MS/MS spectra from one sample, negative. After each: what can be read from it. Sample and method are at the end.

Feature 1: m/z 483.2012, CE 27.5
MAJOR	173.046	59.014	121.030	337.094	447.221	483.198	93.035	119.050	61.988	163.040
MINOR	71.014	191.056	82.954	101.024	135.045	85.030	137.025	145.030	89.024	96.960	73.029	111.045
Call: Small ions: 173.046 C7H9O5-, 101.024 C4H5O3-, 93.035 C6H5O-, 89.024 C3H5O3-, 85.030 C4H5O2-, 73.029 C3H5O2-, 71.014 C3H3O2-, 59.014 C2H3O2-. Possible markers: 93.035 (phenolate). Formula candidates: C27H31O8- (score 0.36, explains 82%); C19H35N2O10S- (score 0.10, explains 90%). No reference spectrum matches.

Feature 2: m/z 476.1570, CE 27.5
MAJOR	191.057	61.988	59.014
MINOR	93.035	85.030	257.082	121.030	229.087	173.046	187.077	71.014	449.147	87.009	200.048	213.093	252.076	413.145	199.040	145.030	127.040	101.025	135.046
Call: Formula candidates: C23H26NO10- (score 0.70, explains 97%). Assuming C23H26NO10-: fragment formulas: 449.147 C22H25O10-, 257.082 C15H13O4-, 229.087 C14H13O3-, 191.057 C7H11O6-, 187.077 C12H11O2-, 173.046 C7H9O5-, 121.030 C7H5O2-, 93.035 C6H5O-, 87.009 C3H3O3-, 85.030 C4H5O2-, 71.014 C3H3O2-, 59.014 C2H3O2-. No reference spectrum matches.

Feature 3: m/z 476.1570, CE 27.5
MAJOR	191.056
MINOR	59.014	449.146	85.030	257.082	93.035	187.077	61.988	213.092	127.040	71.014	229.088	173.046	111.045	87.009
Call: Neutral losses: HCN to 449.146. Formula candidates: C23H26NO10- (score 0.67, explains 100%). Top candidate: [M-H]- of C23H27NO10. Assuming C23H26NO10-: peaks explained: 449.146 C22H25O10-, 257.082 C15H13O4-, 191.056 C7H11O6-, 93.035 C6H5O-, 85.030 C4H5O2-, 59.014 C2H3O2-. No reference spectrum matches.

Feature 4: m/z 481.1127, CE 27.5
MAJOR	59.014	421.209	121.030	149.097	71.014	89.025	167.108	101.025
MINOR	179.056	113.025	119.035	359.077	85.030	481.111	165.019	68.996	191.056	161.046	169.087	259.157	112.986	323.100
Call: Small ions: 161.046 C6H9O5-, 149.097 C10H13O-, 119.035 C4H7O4-, 113.025 C5H5O3-, 101.025 C4H5O3-, 89.025 C3H5O3-, 85.030 C4H5O2-, 71.014 C3H3O2-, 59.014 C2H3O2-. Possible markers: 113.025 (hexuronic acid or hexose fragment), 89.025 (lactate). No formula scored well. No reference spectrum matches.

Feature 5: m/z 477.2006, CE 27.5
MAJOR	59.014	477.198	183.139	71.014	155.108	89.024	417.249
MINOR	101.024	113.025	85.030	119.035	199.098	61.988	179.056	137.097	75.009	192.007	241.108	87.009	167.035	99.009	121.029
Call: Small ions: 155.108 C9H15O2-, 119.035 C4H7O4-, 113.025 C5H5O3-, 101.024 C4H5O3-, 89.024 C3H5O3-, 85.030 C4H5O2-, 71.014 C3H3O2-, 59.014 C2H3O2-. Possible markers: 89.024 (lactate). No formula scored well. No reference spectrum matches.

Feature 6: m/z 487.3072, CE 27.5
MAJOR	487.309 [precursor]	457.297 [C28H41O5- (CH2O lost)]
MINOR	59.014 [C2H3O2-]	92.108	421.310	220.148	236.107	435.094	60.057	144.077	281.168	304.905	59.092	52.980
Call: Best ion formula, uncertain: C29H43O6-. (p = 0.51).

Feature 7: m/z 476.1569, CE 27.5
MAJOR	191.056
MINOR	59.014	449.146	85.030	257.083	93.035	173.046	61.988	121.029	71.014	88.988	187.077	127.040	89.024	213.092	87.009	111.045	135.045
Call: Neutral losses: HCN to 449.146. Formula candidates: C23H26NO10- (score 0.70, explains 100%). Top candidate: [M-H]- of C23H27NO10. Assuming C23H26NO10-: assigned ions: 449.146 C22H25O10-, 257.083 C15H13O4-, 191.056 C7H11O6-, 173.046 C7H9O5-, 121.029 C7H5O2-, 93.035 C6H5O-, 85.030 C4H5O2-, 59.014 C2H3O2-. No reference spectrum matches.

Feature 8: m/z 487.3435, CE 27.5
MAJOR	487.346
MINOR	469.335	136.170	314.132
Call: The ion is C30H47O5-.

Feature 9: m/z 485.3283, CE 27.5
MAJOR	485.330 [precursor]
MINOR	439.322 [C29H43O3- (CH2O2 lost)]	441.300 [C28H41O4- (C2H4O lost)]	116.929	423.333	59.014 [C2H3O2-]	455.320	61.988
Call: Best ion formula, uncertain: C30H45O5-. (p = 0.85).

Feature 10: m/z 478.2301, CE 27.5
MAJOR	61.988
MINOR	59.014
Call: Small ions: 59.014 C2H3O2-. Formula candidates: C21H36NO11- (score 0.61, explains 87%). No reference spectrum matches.

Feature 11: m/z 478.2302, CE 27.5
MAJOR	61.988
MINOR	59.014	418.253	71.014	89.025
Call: Small ions: 59.014 C2H3O2-. Formula candidates: C21H36NO11- (score 0.64, explains 84%). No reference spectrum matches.

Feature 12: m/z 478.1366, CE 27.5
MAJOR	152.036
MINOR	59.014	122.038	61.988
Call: Small ions: 59.014 C2H3O2-. Formula candidates: C22H24NO11- (score 0.39, explains 100%). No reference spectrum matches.

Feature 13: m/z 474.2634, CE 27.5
MAJOR	78.959 [O3P-]	474.264 [precursor]	171.007 [C3H8O6P-]
MINOR	152.996 [C3H6O5P-]	96.970 [H2O4P-]
Call: Tentatively GP-NAE 18:3, CCC=CCC=CCC=CCCCCCCCC(=O)NCCOP(=O)(O)OCC(O)CO or a related isomer (C23H42NO7P, [M-H]-). Class: Glycerophospholipids. (p = 0.58).
Structure candidates for C23H42NO7P [M-H]-, most likely first: GP-NAE 18:3, CCC=CCC=CCC=CCCCCCCCC(=O)NCCOP(=O)(O)OCC(O)CO (58%) | CCC=CCC=CCC=CCCCCCCCC(=O)C(CN)OP(=O)(O)OCC(O)CO (6%) | none of these (36%)

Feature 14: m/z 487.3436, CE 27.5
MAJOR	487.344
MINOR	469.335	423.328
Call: The ion is C30H47O5-.

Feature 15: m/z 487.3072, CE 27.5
MAJOR	487.309 [precursor]	457.297 [C28H41O5- (CH2O lost)]
MINOR	59.014 [C2H3O2-]	92.108	421.310	220.148	236.107	435.094	60.057	144.077	281.168	304.905	59.092	52.980
Call: Best ion formula, uncertain: C29H43O6-. (p = 0.51).

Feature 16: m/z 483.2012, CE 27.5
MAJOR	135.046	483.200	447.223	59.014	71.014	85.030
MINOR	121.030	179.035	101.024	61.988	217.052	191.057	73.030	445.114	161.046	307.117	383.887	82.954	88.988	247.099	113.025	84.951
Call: Small ions: 161.046 C6H9O5-, 113.025 C5H5O3-, 101.024 C4H5O3-, 85.030 C4H5O2-, 73.030 C3H5O2-, 71.014 C3H3O2-, 59.014 C2H3O2-. No formula scored well. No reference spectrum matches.

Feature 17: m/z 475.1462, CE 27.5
MAJOR	59.014 [C2H3O2-]	121.030 [C7H5O2-]	89.024 [C3H5O3-]	71.014 [C3H3O2-]	149.046 [C5H9O5-]	101.025 [C4H5O3-]	73.030 [C3H5O2-]
MINOR	131.035 [C5H7O4-]	125.025 [C6H5O3-]	85.030 [C4H5O2-]	113.025 [C5H5O3-]	293.088 [C11H17O9- (C9H10O4 lost)]	191.057 [C7H11O6-]	87.009 [C3H3O3-]	97.030	135.046	275.078	58.006	163.040	72.993	119.051
Call: C20H27O13-; most likely C18H24O11 as [M+CH3COO]-. No structure assigned. (p = 0.84).
Structure candidates for C18H24O11 [M+CH3COO]-, most likely first: O=C(OC1OC(COC2OCC(O)C(O)C2O)C(O)C(O)C1O)c1ccccc1 (49%) | Paeonicluside, O=Cc1ccccc1OC1OC(COC2OCC(O)C(O)C2O)C(O)C(O)C1O (3%) | none of these (48%)

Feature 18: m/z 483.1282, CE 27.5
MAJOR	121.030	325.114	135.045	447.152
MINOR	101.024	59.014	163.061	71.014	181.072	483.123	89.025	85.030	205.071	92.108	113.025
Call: Neutral losses: HCl to 447.152. Small ions: 163.061 C6H11O5-, 101.024 C4H5O3-, 89.025 C3H5O3-, 85.030 C4H5O2-, 71.014 C3H3O2-, 59.014 C2H3O2-. Formula candidates: C25H23O10- (score 0.29, explains 82%). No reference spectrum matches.

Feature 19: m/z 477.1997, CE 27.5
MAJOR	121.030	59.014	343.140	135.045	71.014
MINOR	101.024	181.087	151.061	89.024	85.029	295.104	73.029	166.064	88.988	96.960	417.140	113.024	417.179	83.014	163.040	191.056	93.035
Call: Small ions: 113.024 C5H5O3-, 101.024 C4H5O3-, 89.024 C3H5O3-, 85.029 C4H5O2-, 73.029 C3H5O2-, 71.014 C3H3O2-, 59.014 C2H3O2-. No formula scored well. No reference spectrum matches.

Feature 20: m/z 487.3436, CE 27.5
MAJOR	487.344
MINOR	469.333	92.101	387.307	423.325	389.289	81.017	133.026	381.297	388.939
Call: Neutral losses: H2O to 469.333. Formula candidates: C31H43N4O- (score 0.11, explains 50%). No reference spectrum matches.

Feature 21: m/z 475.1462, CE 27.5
MAJOR	121.030 [C7H5O2-]
MINOR	59.014 [C2H3O2-]	89.024 [C3H5O3-]	71.014 [C3H3O2-]	293.088 [C11H17O9- (C9H10O4 lost)]	149.046	101.025	415.125	125.024	165.040	131.035
Call: C20H27O13-; most likely C18H24O11 as [M+CH3COO]-. No structure assigned. (p = 0.88).
Structure candidates for C18H24O11 [M+CH3COO]-, most likely first: O=C(OC1OC(COC2OCC(O)C(O)C2O)C(O)C(O)C1O)c1ccccc1 (49%) | Paeonicluside, O=Cc1ccccc1OC1OC(COC2OCC(O)C(O)C2O)C(O)C(O)C1O (3%) | none of these (48%)

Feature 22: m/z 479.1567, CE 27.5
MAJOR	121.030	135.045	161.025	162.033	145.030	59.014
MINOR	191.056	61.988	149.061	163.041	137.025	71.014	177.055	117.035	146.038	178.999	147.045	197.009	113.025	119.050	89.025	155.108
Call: Formula candidates: C23H27O11- (score 0.83, explains 95%); C24H23N4O7- (score 0.14, explains 100%). Assuming C23H27O11-: peaks explained: 197.009 C8H5O6-, 191.056 C7H11O6-, 177.055 C10H9O3-, 163.041 C9H7O3-, 161.025 C9H5O3-, 155.108 C9H15O2-, 149.061 C9H9O2-, 147.045 C9H7O2-, 145.030 C9H5O2-, 137.025 C7H5O3-, 135.045 C8H7O2-, 121.030 C7H5O2-, 119.050 C8H7O-, 117.035 C8H5O-, 113.025 C5H5O3-, 89.025 C3H5O3-, 71.014 C3H3O2-, 59.014 C2H3O2-. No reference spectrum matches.

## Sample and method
Source given for the study: Prunus persica
Mass spectrometer: Q Exactive
Data set: Reference metabolome of Prunus persica, several tissues, redundant spectra removed
